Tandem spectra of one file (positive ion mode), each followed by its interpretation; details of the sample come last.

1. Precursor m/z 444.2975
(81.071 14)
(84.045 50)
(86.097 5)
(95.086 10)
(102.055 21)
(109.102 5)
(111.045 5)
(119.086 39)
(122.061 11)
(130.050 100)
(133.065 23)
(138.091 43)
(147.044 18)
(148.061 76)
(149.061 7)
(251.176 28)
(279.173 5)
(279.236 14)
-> Tentatively 2-(17-carboxyheptadecanoylamino)pentanedioic acid, O=C(O)CCCCCCCCCCCCCCCCC(=O)NC(CCC(=O)O)C(=O)O or a related isomer (C23H41NO7, [M+H]+). Class: Carboxylic acids and derivatives. RT 4.1 min.
Chance of each structure for C23H41NO7 [M+H]+: 2-(17-carboxyheptadecanoylamino)pentanedioic acid, O=C(O)CCCCCCCCCCCCCCCCC(=O)NC(CCC(=O)O)C(=O)O 0.14; O=C(O)CCC(NC(=O)CCCCCCCC1OC1CCCCCCCCO)C(=O)O (in silico) 0.05; none of these 0.81
Assigned peaks: 149.061 C9H9O2+; 148.061 C5H10NO4+; 147.044 C9H7O2+; 138.091 C8H12NO+; 133.065 C9H9O+; 130.050 C5H8NO3+; 119.086 C9H11+; 111.045 C6H7O2+; 109.102 C8H13+; 102.055 C4H8NO2+; 95.086 C7H11+; 86.097 C5H12N+; 84.045 C4H6NO+; 81.071 C6H9+

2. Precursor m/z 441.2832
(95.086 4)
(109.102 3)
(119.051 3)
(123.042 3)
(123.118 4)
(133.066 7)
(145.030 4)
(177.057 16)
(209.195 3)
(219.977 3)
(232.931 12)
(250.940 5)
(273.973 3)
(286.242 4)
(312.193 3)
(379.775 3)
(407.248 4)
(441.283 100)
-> Small ions: 123.118 C9H15+, 109.102 C8H13+, 95.086 C7H11+. RT 4.1 min.

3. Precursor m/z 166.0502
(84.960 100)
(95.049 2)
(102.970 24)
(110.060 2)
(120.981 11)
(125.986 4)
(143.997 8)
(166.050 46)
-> Reads as calcium adduct ion (CaC2H12N3O3+). RT 4.3 min.

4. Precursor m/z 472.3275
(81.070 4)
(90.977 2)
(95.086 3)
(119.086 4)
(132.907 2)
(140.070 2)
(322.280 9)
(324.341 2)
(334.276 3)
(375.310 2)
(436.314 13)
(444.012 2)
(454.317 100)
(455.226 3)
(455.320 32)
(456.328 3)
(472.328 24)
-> Losses from the precursor: H2O to 454.317. Formula candidates: C23H47NNaO7+ 0.13. RT 4.4 min.

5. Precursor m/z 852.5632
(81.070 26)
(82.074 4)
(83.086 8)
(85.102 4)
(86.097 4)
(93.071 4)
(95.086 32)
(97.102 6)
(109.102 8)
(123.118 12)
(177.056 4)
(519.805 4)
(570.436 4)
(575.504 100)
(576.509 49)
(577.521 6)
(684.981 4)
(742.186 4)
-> Ion formula probably C43H83NO13P+. Class: Glycerophospholipids. RT 4.5 min.
Assigned peaks: 577.521 C37H69O4+; 575.504 C37H67O4+; 177.056 C10H9O3+; 123.118 C9H15+; 95.086 C7H11+; 93.071 C7H9+; 85.102 C6H13+; 83.086 C6H11+; 81.070 C6H9+

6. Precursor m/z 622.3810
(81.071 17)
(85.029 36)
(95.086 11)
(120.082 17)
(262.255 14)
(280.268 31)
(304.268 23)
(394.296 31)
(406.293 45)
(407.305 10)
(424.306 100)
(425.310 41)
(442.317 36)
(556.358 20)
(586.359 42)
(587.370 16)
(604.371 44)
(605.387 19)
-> Ion formula probably C30H56NO12+. RT 4.5 min.
Assigned peaks: 604.371 C30H54NO11+ (loss of H2O); 587.370 C30H53NO10+•; 586.359 C30H52NO10+ (loss of 2 H2O); 442.317 C24H44NO6+; 424.306 C24H42NO5+; 407.305 C24H41NO4+•; 394.296 C23H40NO4+; 262.255 C18H32N+; 120.082 C8H10N+; 95.086 C7H11+; 85.029 C4H5O2+; 81.071 C6H9+

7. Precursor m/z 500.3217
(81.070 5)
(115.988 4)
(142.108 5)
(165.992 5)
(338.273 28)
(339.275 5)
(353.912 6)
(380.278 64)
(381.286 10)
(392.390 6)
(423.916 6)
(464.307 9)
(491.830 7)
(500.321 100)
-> C24H47NNaO8+; most likely C24H47NO8 as [M+Na]+. No structure assigned. Another ion of the same compound would help confirm this. RT 4.5 min.
Assigned peaks: 500.321 C24H47NNaO8+ (precursor); 381.286 C19H41O7+; 81.070 C6H9+

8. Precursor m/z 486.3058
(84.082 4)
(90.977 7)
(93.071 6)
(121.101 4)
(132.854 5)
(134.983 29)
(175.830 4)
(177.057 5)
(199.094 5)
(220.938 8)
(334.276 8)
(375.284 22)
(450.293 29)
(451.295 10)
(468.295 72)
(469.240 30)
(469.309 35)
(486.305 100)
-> Losses from the precursor: H2O to 468.295. Small ions: 121.101 C9H13+, 93.071 C7H9+. RT 4.5 min.

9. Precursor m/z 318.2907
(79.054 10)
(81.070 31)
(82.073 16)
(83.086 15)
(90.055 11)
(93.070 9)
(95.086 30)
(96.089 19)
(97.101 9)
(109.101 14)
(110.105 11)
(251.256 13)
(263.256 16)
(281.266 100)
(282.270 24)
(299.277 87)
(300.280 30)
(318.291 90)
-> Small ions: 109.101 C8H13+, 97.101 C7H13+, 95.086 C7H11+, 93.070 C7H9+, 90.055 C3H8NO2+, 83.086 C6H11+, 81.070 C6H9+, 79.054 C6H7+. RT 4.7 min.

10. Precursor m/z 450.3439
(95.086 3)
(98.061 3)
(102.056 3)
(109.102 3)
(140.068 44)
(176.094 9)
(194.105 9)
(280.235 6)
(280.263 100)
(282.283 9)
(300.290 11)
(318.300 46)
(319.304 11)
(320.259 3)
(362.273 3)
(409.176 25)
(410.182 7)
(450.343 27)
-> Losses from the precursor: C5H8O4 to 318.300. RT 4.8 min.

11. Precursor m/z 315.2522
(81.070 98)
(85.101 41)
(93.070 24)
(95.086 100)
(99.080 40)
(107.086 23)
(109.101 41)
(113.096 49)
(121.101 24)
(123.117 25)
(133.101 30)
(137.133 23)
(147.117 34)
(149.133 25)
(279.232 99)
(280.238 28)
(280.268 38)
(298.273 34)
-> C18H35O4+; most likely C18H34O4 as [M+H]+. No structure assigned. Class: Fatty Acyls. RT 4.8 min.
Assigned peaks: 279.232 C18H31O2+ (loss of 2 H2O); 149.133 C11H17+; 147.117 C11H15+; 137.133 C10H17+; 133.101 C10H13+; 123.117 C9H15+; 121.101 C9H13+; 113.096 C7H13O+; 109.101 C8H13+; 107.086 C8H11+; 99.080 C6H11O+; 95.086 C7H11+; 93.070 C7H9+; 85.101 C6H13+; 81.070 C6H9+

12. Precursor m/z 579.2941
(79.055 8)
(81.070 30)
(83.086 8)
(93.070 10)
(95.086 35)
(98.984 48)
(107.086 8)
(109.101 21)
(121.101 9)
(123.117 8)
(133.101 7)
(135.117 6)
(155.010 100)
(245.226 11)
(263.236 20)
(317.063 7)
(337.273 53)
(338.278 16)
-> Ion formula probably C27H48O11P+. Class: Glycerophospholipids. RT 4.9 min.
Assigned peaks: 337.273 C21H37O3+; 317.063 C9H18O10P+; 263.236 C18H31O+; 245.226 C18H29+; 155.010 C3H8O5P+; 135.117 C10H15+; 133.101 C10H13+; 123.117 C9H15+; 121.101 C9H13+; 109.101 C8H13+; 107.086 C8H11+; 98.984 H4O4P+; 95.086 C7H11+; 93.070 C7H9+; 83.086 C6H11+; 81.070 C6H9+; 79.055 C6H7+

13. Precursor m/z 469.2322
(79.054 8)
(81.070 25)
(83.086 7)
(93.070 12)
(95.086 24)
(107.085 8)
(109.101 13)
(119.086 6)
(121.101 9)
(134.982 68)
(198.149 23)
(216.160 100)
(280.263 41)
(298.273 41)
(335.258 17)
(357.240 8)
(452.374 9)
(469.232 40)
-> Composition C22H39NaO7P+; not identified further. A better scan would help confirm this. RT 5.1 min.

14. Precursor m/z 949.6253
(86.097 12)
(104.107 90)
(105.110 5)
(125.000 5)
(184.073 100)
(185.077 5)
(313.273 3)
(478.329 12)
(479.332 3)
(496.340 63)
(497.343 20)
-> Small ions: 104.107 C5H14NO+, 86.097 C5H12N+. Commonly read as 104.107 (choline), though other structures fit. RT 5.1 min.

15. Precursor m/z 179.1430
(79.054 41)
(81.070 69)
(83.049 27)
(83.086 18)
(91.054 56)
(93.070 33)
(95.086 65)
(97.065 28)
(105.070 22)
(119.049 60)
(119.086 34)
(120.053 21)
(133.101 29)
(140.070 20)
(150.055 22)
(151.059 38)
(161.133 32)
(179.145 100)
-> Losses from the precursor: H2O to 161.133, C2H6O to 133.101. Small ions: 161.133 C12H17+, 133.101 C10H13+, 119.086 C9H11+, 105.070 C8H9+, 95.086 C7H11+, 93.070 C7H9+, 91.054 C7H7+, 83.086 C6H11+, 81.070 C6H9+, 79.054 C6H7+. Commonly read as 91.054 (benzyl or tropylium), though other structures fit. RT 5.3 min.

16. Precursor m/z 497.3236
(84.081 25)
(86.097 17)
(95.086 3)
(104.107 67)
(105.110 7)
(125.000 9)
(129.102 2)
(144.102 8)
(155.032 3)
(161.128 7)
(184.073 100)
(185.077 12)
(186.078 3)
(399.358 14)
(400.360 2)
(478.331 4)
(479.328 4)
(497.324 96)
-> Small ions: 104.107 C5H14NO+, 86.097 C5H12N+, 84.081 C5H10N+. Commonly read as 104.107 (choline), 84.081 (lysine or pipecolate immonium), though other structures fit. RT 5.3 min.

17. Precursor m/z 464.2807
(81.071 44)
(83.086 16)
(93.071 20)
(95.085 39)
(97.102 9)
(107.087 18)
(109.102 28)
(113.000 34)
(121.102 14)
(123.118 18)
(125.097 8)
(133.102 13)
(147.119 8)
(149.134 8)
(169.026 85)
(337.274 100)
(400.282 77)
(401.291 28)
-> Small ions: 149.134 C11H17+, 133.102 C10H13+, 125.097 C8H13O+, 121.102 C9H13+, 107.087 C8H11+, 97.102 C7H13+, 95.085 C7H11+, 93.071 C7H9+, 83.086 C6H11+, 81.071 C6H9+. RT 5.4 min.

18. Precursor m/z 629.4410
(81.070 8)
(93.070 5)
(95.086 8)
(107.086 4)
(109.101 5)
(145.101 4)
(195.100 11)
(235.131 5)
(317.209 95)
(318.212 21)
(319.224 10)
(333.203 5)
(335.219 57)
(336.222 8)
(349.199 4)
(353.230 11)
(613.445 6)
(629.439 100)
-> C36H62NaO7+; most likely C36H62O7 as [M+Na]+. No structure assigned. RT 5.7 min.
Assigned peaks: 629.439 C36H62NaO7+ (precursor); 335.219 C18H32NaO4+; 333.203 C18H30NaO4+; 319.224 C18H32NaO3+; 317.209 C18H30NaO3+; 235.131 C12H20NaO3+; 195.100 C9H16NaO3+; 145.101 C11H13+; 109.101 C8H13+; 107.086 C8H11+; 95.086 C7H11+; 93.070 C7H9+; 81.070 C6H9+

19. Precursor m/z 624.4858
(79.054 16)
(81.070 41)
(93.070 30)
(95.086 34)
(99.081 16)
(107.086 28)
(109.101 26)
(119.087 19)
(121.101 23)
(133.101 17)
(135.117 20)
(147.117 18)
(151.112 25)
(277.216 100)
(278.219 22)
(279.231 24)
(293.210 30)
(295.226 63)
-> Ion formula probably C36H66NO7+. RT 5.7 min.
Assigned peaks: 295.226 C18H31O3+; 293.210 C18H29O3+; 279.231 C18H31O2+; 277.216 C18H29O2+; 151.112 C10H15O+; 147.117 C11H15+; 135.117 C10H15+; 133.101 C10H13+; 121.101 C9H13+; 109.101 C8H13+; 107.086 C8H11+; 99.081 C6H11O+; 95.086 C7H11+; 93.070 C7H9+; 81.070 C6H9+; 79.054 C6H7+

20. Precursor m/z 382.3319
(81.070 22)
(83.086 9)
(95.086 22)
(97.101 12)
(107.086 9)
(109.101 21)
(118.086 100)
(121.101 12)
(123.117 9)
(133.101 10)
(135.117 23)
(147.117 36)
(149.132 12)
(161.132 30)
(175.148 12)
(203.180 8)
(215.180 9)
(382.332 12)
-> A weak lead: FA 18:1 amide of norvaline, C23H43NO3, [M+H]+. RT 5.7 min.
Assigned peaks: 382.332 C23H44NO3+ (precursor); 203.180 C15H23+; 175.148 C13H19+; 161.132 C12H17+; 149.132 C11H17+; 147.117 C11H15+; 135.117 C10H15+; 133.101 C10H13+; 123.117 C9H15+; 121.101 C9H13+; 118.086 C5H12NO2+; 109.101 C8H13+; 107.086 C8H11+; 97.101 C7H13+; 95.086 C7H11+; 83.086 C6H11+; 81.070 C6H9+

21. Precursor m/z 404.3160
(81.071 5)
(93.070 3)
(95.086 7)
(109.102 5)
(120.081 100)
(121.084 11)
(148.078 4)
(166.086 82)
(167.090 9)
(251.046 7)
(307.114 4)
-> [M+H]+ of C25H41NO3; probably Phe-C16:0, CCCCCCCCCCCCCCCC(=O)NC(Cc1ccccc1)C(=O)O or a near isomer. RT 5.8 min.
Chance of each structure for C25H41NO3 [M+H]+: Phe-C16:0, CCCCCCCCCCCCCCCC(=O)NC(Cc1ccccc1)C(=O)O 0.87; none of these 0.13
Assigned peaks: 166.086 C9H12NO2+; 120.081 C8H10N+; 109.102 C8H13+; 95.086 C7H11+; 81.071 C6H9+

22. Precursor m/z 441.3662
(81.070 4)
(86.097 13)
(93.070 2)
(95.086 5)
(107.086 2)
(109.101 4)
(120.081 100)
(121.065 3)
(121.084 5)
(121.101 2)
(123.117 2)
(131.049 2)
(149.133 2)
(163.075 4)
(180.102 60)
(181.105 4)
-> Ion formula probably C25H49N2O4+. A better scan would help confirm this. RT 5.8 min.
Assigned peaks: 180.102 C10H14NO2+; 120.081 C8H10N+; 109.101 C8H13+; 95.086 C7H11+; 86.097 C5H12N+; 81.070 C6H9+

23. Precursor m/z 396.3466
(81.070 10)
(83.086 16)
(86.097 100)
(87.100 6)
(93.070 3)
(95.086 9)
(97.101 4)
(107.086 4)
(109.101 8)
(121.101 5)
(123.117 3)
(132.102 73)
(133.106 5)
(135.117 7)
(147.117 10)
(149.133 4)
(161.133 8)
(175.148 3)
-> C24H46NO3+; most likely C24H45NO3 as [M+H]+. No structure assigned. Class: Carboxylic acids and derivatives. RT 5.8 min.
Assigned peaks: 161.133 C12H17+; 149.133 C11H17+; 147.117 C11H15+; 135.117 C10H15+; 132.102 C6H14NO2+; 121.101 C9H13+; 109.101 C8H13+; 97.101 C7H13+; 95.086 C7H11+; 86.097 C5H12N+; 83.086 C6H11+; 81.070 C6H9+

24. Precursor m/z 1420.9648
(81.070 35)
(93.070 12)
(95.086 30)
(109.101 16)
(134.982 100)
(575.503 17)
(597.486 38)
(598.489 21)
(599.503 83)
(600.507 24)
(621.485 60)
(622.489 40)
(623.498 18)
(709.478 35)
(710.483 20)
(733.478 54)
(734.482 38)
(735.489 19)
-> Small ions: 109.101 C8H13+, 95.086 C7H11+, 93.070 C7H9+, 81.070 C6H9+. RT 5.8 min.

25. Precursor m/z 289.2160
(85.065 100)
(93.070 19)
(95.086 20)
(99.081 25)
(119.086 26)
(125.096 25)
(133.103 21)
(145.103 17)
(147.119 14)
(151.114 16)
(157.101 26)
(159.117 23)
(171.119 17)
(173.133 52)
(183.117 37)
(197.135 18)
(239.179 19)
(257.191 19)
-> Losses from the precursor: CH4O to 257.191. Small ions: 173.133 C13H17+, 159.117 C12H15+, 157.101 C12H13+, 119.086 C9H11+, 95.086 C7H11+, 93.070 C7H9+. Formula candidates: C19H29O2+ 0.37. RT 5.8 min.

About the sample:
Sample origin: Zea mays
MS platform: Q-Exactive
Preparation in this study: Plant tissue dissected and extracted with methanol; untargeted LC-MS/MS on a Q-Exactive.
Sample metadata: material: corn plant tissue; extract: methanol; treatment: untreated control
Project: Corn-Bacillus Interaction V
Accession: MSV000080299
